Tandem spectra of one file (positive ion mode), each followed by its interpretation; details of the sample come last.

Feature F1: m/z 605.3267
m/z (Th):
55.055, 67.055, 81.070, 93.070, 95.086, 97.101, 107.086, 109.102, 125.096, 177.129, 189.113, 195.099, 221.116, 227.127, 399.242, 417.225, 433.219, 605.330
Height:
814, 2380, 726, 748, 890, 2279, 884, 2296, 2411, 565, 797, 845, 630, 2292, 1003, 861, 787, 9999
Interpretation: Fragments with one fitting formula: 125.096 C8H13O+, 109.102 C8H13+, 107.086 C8H11+, 97.101 C7H13+, 95.086 C7H11+, 93.070 C7H9+, 81.070 C6H9+, 67.055 C5H7+, 55.055 C4H7+. No confident formula. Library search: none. Observed at 6.5 min.

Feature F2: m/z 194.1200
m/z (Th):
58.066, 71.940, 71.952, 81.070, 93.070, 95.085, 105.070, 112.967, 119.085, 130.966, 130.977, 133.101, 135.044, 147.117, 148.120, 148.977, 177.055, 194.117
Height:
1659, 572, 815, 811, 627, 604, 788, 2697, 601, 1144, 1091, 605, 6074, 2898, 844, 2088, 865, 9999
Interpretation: C11H16NO2+; most likely C11H15NO2 as [M+H]+. No structure assigned. Observed at 6.5 min.

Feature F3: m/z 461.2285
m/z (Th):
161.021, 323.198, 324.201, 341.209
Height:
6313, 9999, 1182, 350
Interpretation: Ion formula probably C27H34NaO5+. Estimated probability 0.57. Observed at 6.6 min.
Peaks: 323.198 C20H28NaO2+; 161.021 C7H6NaO3+

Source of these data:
Mass spectrometer: Q Exactive
Preparation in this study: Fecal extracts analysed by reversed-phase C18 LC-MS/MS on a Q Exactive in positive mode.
Run type: medium control
Dataset: ONR Primary - Rat - fecal
Tags: ONR, Stool, metabolomics, sleep, GNPS
